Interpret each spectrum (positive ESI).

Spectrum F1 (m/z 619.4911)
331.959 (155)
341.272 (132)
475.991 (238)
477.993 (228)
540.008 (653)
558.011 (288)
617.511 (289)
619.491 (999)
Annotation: Composition C36H68NaO6+; not identified further. This scan alone may not settle the call. Some main peaks are unassigned, so the spectrum may be mixed. tR 12.8 min.

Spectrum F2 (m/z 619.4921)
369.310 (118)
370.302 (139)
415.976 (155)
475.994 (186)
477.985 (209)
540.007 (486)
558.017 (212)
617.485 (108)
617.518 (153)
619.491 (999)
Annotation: Composition C36H68NaO6+; not identified further. tR 12.7 min.

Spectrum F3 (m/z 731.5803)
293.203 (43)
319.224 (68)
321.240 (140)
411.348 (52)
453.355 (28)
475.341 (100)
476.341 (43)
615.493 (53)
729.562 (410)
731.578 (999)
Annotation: Ion formula probably C43H80NaO7+. This ion alone may not settle the call. tR 12.8 min.

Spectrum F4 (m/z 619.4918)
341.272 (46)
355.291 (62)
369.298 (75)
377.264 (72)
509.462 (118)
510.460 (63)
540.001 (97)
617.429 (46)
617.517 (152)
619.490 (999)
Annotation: Composition C36H68NaO6+; not identified further. tR 12.9 min.

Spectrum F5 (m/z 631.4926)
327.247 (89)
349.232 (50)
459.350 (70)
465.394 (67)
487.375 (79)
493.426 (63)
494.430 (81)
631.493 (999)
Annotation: Composition C37H68NaO6+; not identified further. Class: Glycerolipids. (p = 0.92). tR 12.4 min.
Annotated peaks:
- 631.493: C37H68NaO6+ precursor
- 493.426: C31H57O4+
- 487.375: C29H52NaO4+
- 465.394: C29H53O4+

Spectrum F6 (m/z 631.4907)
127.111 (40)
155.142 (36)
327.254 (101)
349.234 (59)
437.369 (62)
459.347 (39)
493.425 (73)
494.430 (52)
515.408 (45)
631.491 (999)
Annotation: Ion formula probably C37H68NaO6+. tR 12.4 min.
Annotated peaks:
- 631.491: C37H68NaO6+ precursor
- 515.408: C31H56NaO4+
- 493.425: C31H57O4+
- 349.234: C19H34NaO4+
- 327.254: C19H35O4+
- 155.142: C10H19O+
- 127.111: C8H15O+

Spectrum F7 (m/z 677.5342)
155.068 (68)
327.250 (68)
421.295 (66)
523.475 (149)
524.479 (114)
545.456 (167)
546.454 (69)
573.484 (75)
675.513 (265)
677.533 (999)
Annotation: Ion formula probably C39H74NaO7+. Class: Glycerolipids. (p = 0.80). tR 12.7 min.
Annotated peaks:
- 677.533: C39H74NaO7+ precursor
- 545.456: C33H62NaO4+
- 327.250: C17H36NaO4+
- 155.068: C6H12NaO3+

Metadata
Source given for the study: food metagenome
Acquired on: maXis
Preparation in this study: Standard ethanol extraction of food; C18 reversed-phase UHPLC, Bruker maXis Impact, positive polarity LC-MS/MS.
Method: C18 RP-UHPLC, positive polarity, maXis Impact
Extract: ethanol
Material: food
Study: GFOP - Food - Plate9 complex
